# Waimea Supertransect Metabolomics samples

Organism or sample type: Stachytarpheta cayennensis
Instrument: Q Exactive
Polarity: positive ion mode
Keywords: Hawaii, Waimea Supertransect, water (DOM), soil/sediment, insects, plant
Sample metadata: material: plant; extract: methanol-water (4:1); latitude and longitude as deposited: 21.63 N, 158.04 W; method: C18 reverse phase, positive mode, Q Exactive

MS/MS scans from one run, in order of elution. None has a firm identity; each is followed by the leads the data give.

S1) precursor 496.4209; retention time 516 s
{"ions": [[83.086, 50, "C6H11+"], [85.102, 179, "C6H13+"], [87.045, 28], [89.060, 1000], [97.102, 41, "C7H13+"], [99.117, 17], [107.071, 16], [111.118, 30], [113.133, 17], [117.092, 41, "C6H13O2+"], [133.086, 506], [142.089, 11], [151.098, 14], [164.171, 15], [177.112, 145], [195.124, 23], [221.138, 21], [244.308, 16], [283.175, 164, "C12H27O7+"], [285.280, 72], [329.304, 35], [344.710, 13], [479.394, 209, "C26H55O7+"]]}
Identity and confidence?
[M+NH4]+ of C26H54O7; a weak lead is 3,6,9,12,15,18-Hexaoxadotriacontan-1-ol, CCCCCCCCCCCCCCOCCOCCOCCOCCOCCOCCO or something close to it. Likely class: Organooxygen compounds. Confidence 0.59.
Chance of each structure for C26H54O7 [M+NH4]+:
59% 3,6,9,12,15,18-Hexaoxadotriacontan-1-ol, CCCCCCCCCCCCCCOCCOCCOCCOCCOCCOCCO
41% none of these

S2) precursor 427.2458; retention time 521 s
{"ions": [[90.977, 41], [127.112, 117, "C8H15O+"], [171.006, 93], [189.016, 262, "C8H6NaO4+"], [200.854, 28], [301.141, 807, "C16H22NaO4+"], [315.119, 43], [324.119, 29], [409.847, 36], [427.246, 1000, "C24H36NaO5+ (precursor)"]]}
Which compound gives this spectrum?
Ion C24H36NaO5+, likely [M+Na]+ of C24H36O5; structure open. Likely class: Benzene and substituted derivatives. Confidence 0.87.
Chance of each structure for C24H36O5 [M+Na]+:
11% 2-O-octanoyl 1-O-octyl benzene-1,2-dicarboxylate, CCCCCCCCOC(=O)c1ccccc1C(=O)OC(=O)CCCCCCC
6% CCCCC(CC)COC(=O)c1ccccc1C(=O)OCC(CC)CCC(C)=O (in silico)
83% none of these

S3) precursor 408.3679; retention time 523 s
{"ions": [[83.086, 35], [85.102, 153, "C6H13+"], [89.060, 1000], [94.027, 22], [97.102, 22], [107.071, 40], [133.086, 447], [151.097, 61, "C6H15O4+"], [177.113, 91], [193.885, 25], [195.123, 407, "C8H19O5+"], [250.178, 20], [285.278, 34], [327.273, 22], [391.341, 382]]}
What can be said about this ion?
[M+NH4]+ of C22H46O5; a weak lead is 2-[2-[2-(2-tetradecoxyethoxy)ethoxy]ethoxy]ethanol, CCCCCCCCCCCCCCOCCOCCOCCOCCO or something close to it. Likely class: Organooxygen compounds. Confidence 0.68.
Chance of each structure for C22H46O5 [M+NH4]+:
68% 2-[2-[2-(2-tetradecoxyethoxy)ethoxy]ethoxy]ethanol, CCCCCCCCCCCCCCOCCOCCOCCOCCO
32% none of these

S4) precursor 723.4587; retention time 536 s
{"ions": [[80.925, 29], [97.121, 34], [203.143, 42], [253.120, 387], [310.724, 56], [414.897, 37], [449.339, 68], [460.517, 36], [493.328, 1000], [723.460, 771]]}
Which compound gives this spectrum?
Candidate ion formulas, none certain: C40H68O9P+, score 0.35. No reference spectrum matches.

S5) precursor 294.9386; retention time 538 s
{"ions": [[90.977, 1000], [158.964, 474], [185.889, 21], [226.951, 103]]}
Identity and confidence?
Reads as inorganic or metal-containing ion. Confidence 0.80.

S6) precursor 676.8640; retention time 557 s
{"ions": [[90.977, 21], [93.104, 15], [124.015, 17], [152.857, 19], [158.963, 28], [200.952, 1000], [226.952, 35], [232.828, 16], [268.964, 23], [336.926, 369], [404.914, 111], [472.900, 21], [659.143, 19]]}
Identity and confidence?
Reads as inorganic or metal-containing ion. Confidence 0.80.

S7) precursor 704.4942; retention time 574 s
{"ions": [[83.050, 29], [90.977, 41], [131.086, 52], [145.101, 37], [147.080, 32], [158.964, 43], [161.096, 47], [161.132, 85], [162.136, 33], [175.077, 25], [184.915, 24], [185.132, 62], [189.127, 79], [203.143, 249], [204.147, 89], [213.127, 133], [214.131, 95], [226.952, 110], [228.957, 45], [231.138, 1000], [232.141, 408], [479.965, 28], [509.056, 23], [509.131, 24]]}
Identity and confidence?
Fragments with one fitting formula: 161.132 C12H17+, 131.086 C10H11+. Formula: undetermined. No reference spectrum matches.

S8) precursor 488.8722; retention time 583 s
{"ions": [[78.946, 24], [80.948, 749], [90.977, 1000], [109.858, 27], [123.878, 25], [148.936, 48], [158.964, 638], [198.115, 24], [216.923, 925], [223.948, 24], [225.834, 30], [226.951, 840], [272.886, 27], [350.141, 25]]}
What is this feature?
Reads as inorganic or metal-containing ion. Confidence 0.80.
